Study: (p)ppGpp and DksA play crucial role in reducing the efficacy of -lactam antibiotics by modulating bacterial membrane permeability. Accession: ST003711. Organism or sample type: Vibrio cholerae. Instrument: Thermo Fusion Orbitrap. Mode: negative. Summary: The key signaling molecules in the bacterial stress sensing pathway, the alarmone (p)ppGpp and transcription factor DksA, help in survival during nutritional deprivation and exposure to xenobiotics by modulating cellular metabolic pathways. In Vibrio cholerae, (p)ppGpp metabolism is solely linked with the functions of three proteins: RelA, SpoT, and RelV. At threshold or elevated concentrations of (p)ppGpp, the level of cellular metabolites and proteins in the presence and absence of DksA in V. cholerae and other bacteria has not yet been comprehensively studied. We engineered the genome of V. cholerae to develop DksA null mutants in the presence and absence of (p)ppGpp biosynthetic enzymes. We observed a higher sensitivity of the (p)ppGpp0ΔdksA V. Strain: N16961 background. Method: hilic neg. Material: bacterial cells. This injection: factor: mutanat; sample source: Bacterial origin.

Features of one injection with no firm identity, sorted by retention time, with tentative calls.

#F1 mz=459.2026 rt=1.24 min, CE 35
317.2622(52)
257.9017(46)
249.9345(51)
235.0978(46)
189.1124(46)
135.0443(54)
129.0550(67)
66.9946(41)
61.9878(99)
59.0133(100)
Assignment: Ion formula probably C25H31O8-. Much of the strong signal is not assigned to this ion.

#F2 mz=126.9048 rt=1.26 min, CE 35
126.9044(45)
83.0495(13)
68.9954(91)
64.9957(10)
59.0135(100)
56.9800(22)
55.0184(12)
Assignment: Unknown.

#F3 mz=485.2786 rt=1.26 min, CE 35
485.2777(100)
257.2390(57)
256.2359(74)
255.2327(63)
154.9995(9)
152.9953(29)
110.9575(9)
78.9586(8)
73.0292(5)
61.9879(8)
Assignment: Unassigned.

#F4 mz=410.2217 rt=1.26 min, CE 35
213.1862(10) = C13H25O2-
184.8973(9)
164.0712(10) = C9H10NO2-
152.9954(100)
150.0061(10) = C3H5ClN3O2-
149.9891(11)
149.9815(10)
78.9586(44) = CClO2-
61.9880(45)
59.0135(44) = C2H3O2-
Assignment: Ion formula C21H33ClN3O3-; adduct and structure open. A better scan would help confirm this.

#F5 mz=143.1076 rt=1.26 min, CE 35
143.1073(64) = precursor
59.0135(100) = C2H3O2-
Assignment: Likely formula C8H16O2 ([M-H]-, ion C8H15O2-).
Structure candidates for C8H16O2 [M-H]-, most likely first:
Hexyl acetate, CCCCCCOC(C)=O, p=25%
other, p=75%

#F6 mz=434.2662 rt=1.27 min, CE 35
375.2477(9)
374.2443(100) = C21H32N3O3-
152.9954(4)
59.0135(6) = C2H3O2-
Assignment: Likely formula C21H33N3O3 ([M+CH3COO]-, ion C23H36N3O5-). Class: Benzene and substituted derivatives.
Structure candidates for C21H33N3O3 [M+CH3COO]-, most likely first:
CC(C)(C)C(=O)Nc1cc(NC(=O)C(C)(C)C)cc(NC(=O)C(C)(C)C)c1, p=31%
N-[3,5-bis(3-methylbutanoylamino)phenyl]-3-methylbutanamide, CC(C)CC(=O)Nc1cc(NC(=O)CC(C)C)cc(NC(=O)CC(C)C)c1, p=4%
other, p=65%

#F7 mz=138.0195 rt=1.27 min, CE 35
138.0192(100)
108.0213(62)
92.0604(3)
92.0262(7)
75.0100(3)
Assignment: Likely formula C6H5NO3 ([M-H]-, ion C6H4NO3-).

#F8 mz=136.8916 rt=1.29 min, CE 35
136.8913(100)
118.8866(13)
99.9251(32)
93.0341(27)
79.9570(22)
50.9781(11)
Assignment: Likely inorganic or metal-containing ion.

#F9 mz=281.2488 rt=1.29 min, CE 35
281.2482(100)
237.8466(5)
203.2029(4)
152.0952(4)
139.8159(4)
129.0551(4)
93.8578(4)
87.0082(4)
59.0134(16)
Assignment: Ion formula probably C18H33O2-. May be an in-source fragment.

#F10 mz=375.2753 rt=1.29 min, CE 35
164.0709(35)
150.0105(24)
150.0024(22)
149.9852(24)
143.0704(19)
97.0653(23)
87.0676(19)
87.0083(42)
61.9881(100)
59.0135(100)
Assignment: Ion formula C20H39O6-; adduct and structure open. The spectrum may be mixed.

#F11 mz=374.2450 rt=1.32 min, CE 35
374.2443(100) = precursor
335.7214(1)
290.1869(3) = C16H24N3O2-
247.8046(1)
232.1087(6) = C12H14N3O2-
230.8745(1)
168.1183(1)
97.9194(1)
93.1290(1)
59.0134(2) = C2H3O2-
Assignment: Ion formula probably C21H32N3O3-.

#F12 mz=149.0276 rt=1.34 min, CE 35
149.0272(14) = precursor
101.0239(8) = C4H5O3-
67.0718(4)
59.0135(100) = C2H3O2-
Assignment: Likely formula C5H10O3S ([M-H]-, ion C5H9O3S-).

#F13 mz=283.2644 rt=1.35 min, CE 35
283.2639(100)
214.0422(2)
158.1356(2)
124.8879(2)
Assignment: Ion formula probably C18H35O2-.

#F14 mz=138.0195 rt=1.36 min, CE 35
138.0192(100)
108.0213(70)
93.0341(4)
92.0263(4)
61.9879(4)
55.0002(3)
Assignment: Likely formula C6H5NO3 ([M-H]-, ion C6H4NO3-).

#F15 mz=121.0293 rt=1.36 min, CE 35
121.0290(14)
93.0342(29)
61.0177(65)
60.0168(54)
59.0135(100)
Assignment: Likely formula C7H6O2 ([M-H]-, ion C7H5O2-).
